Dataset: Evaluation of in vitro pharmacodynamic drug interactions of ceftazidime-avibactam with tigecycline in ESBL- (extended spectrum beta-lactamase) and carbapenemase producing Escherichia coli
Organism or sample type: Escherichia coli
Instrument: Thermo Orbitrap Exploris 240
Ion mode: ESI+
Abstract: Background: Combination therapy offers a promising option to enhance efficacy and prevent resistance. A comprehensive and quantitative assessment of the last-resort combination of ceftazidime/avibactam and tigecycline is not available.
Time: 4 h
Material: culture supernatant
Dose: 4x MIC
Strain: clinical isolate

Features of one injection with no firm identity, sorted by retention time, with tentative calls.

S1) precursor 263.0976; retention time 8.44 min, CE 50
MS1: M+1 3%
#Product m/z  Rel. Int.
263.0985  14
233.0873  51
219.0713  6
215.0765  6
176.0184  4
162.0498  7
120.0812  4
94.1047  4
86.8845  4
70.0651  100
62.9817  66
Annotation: Mass differences fit CH2O to 233.0873. By mass alone: 70.0651 C4H8N+.

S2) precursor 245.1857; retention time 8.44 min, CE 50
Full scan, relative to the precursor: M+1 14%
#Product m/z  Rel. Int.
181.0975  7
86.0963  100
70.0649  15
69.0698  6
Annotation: [M+H]+ of C12H24N2O3; a weak lead is H-Leu-Ile-OH, CCC(C)C(NC(=O)C(N)CC(C)C)C(=O)O or something close to it. Class: Carboxylic acids and derivatives. (p = 0.58).
Fragment ions: 69.0698 C5H9+ | 70.0649 C4H8N+ | 86.0963 C5H12N+

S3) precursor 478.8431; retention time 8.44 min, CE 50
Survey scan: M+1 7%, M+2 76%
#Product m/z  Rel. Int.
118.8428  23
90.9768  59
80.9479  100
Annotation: Reads as inorganic or metal-containing ion. A better scan would help confirm this. (p = 0.78)

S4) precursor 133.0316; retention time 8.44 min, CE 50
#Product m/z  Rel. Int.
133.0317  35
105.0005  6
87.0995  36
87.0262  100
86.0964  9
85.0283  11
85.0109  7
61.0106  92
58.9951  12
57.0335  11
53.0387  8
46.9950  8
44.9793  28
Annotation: Likely formula C5H8O2S ([M+H]+, ion C5H9O2S+). (p = 0.73) The spectrum may be mixed.
Fragment ions: 44.9793 CHS+ (loss of C4H8O2) | 46.9950 CH3S+ (loss of C4H6O2) | 53.0387 C4H5+ (loss of CH4O2S) | 57.0335 C3H5O+ (loss of C2H4OS) | 58.9951 C2H3S+ (loss of C3H6O2) | 61.0106 C2H5S+ (loss of C3H4O2) | 85.0109 C4H5S+ (loss of CH4O2) | 85.0283 C4H5O2+ (loss of CH4S) | 87.0262 C4H7S+ (loss of CH2O2) | 105.0005 C3H5O2S+ (loss of C2H4) | 133.0317 C5H9O2S+ precursor
Possible structures for C5H8O2S [M+H]+ (probability): 0.19 3-methylsulfanyloxolan-2-one, CSC1CCOC1=O | 0.81 not listed

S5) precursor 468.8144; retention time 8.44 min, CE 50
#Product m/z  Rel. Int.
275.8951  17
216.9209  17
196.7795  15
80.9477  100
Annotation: Reads as inorganic or metal-containing ion. (p = 0.65)

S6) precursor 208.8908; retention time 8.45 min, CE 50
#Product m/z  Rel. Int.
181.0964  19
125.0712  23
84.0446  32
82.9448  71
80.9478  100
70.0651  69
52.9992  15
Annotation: No annotation.

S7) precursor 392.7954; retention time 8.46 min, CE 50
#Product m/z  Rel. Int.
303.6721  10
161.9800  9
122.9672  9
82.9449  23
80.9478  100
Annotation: Reads as inorganic or metal-containing ion. (p = 0.65)

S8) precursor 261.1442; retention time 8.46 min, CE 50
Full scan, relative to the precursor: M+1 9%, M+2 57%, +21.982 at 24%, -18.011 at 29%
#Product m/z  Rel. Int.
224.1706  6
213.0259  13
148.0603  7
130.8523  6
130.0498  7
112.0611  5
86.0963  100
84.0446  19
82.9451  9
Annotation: [M+H]+ of C11H20N2O5; probably Leu-Glu, CC(C)CC(N)C(=O)NC(CCC(=O)O)C(=O)O or a near isomer. Class: Carboxylic acids and derivatives. (p = 0.86).
Fragment ions: 84.0446 C4H6NO+ | 86.0963 C5H12N+ | 130.0498 C5H8NO3+ | 148.0603 C5H10NO4+
Possible structures for C11H20N2O5 [M+H]+ (probability): 0.86 Leu-Glu, CC(C)CC(N)C(=O)NC(CCC(=O)O)C(=O)O | 0.14 not listed

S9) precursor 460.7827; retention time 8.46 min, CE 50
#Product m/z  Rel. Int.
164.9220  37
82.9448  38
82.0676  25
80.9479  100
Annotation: Reads as inorganic or metal-containing ion. (p = 0.80)

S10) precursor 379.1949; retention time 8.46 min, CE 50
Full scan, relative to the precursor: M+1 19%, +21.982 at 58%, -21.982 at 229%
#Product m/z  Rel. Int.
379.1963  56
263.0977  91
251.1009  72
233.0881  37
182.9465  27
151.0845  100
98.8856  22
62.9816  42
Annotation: Likely formula C16H28N4O5 ([M+Na]+, ion C16H28N4NaO5+). A better scan would help confirm this. (p = 0.79).
Fragment ions: 151.0845 C6H12N2NaO+ | 233.0881 C7H13N4O5+ | 251.1009 C10H16N2NaO4+ | 379.1963 C16H28N4NaO5+ precursor
Possible structures for C16H28N4O5 [M+Na]+ (probability): 0.19 PyroGlu-Val-Lys, CC(C)C(NC(=O)C1CCC(=O)N1)C(=O)NC(CCCCN)C(=O)O | 0.03 CC(C)C1NC(=O)C(CCC(=O)NC(CCCCN)C(=O)O)NC1=O (in silico) | 0.78 not listed

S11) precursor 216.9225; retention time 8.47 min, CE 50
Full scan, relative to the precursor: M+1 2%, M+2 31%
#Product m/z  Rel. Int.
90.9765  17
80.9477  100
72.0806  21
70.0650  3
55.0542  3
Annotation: Probably not a sample metabolite as such: salt cluster ion, C2O2ClF3Na3+. (p = 0.97)

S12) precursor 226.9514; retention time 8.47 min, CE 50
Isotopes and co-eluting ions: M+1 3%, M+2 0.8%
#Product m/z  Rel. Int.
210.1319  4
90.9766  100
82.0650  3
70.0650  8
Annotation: Reads as inorganic or metal-containing ion. (p = 0.65)

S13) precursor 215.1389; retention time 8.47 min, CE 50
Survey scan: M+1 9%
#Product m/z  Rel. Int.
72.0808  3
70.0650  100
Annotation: [M+H]+ of C10H18N2O3; probably H-Pro-Val-OH, CC(C)C(NC(=O)C1CCCN1)C(=O)O or a near isomer. (p = 0.78).
Fragment ions: 70.0650 C4H8N+
Possible structures for C10H18N2O3 [M+H]+ (probability): 0.78 H-Pro-Val-OH, CC(C)C(NC(=O)C1CCCN1)C(=O)O | 0.22 not listed

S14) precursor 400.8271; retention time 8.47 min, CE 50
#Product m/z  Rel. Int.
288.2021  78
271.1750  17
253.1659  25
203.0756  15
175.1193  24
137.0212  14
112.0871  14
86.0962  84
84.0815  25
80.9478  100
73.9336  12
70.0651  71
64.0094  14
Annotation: Reads as inorganic or metal-containing ion. A better scan would help confirm this. (p = 0.78) The spectrum may be mixed.

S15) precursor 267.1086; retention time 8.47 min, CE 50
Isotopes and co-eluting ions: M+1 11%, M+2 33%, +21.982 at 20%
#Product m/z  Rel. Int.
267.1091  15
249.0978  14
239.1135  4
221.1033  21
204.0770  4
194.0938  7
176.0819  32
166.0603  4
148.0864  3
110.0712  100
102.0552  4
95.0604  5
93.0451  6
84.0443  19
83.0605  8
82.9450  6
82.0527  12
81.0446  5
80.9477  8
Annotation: [M+H]+ of C11H14N4O4; a weak lead is O=C1CCC(C(=O)NC(Cc2cnc[nH]2)C(=O)O)N1 or something close to it. Class: Carboxylic acids and derivatives. (p = 0.52).
Fragment ions: 81.0446 C4H5N2+ | 83.0605 C4H7N2+ | 84.0443 C4H6NO+ | 93.0451 C5H5N2+ | 95.0604 C5H7N2+ | 110.0712 C5H8N3+ | 176.0819 C9H10N3O+ (loss of C2H5NO3) | 204.0770 C10H10N3O2+ (loss of CH5NO2) | 221.1033 C10H13N4O2+ (loss of CH2O2) | 249.0978 C11H13N4O3+ (loss of H2O) | 267.1091 C11H15N4O4+ precursor
Possible structures for C11H14N4O4 [M+H]+ (probability): 0.36 O=C1CCC(C(=O)NC(Cc2cnc[nH]2)C(=O)O)N1 | 0.64 not listed

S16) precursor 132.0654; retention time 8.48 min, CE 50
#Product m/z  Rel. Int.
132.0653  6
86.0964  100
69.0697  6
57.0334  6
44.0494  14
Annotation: Composition C5H10NO3+; not identified further. Much of the strong signal is not assigned to this ion. The spectrum may be mixed.

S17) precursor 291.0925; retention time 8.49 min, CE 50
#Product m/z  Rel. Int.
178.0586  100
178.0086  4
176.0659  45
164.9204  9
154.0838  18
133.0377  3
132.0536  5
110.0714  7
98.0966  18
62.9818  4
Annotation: By mass alone: 110.0714 C5H8N3+, 98.0966 C6H12N+. The spectrum may be mixed.

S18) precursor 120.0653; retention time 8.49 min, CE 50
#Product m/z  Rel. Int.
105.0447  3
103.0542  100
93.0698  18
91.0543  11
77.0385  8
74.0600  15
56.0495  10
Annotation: Composition C4H10NO3+; not identified further. The spectrum may be mixed.

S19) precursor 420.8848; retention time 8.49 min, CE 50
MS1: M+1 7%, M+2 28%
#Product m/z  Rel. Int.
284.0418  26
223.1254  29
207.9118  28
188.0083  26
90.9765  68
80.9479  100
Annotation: Reads as inorganic or metal-containing ion. (p = 0.65)
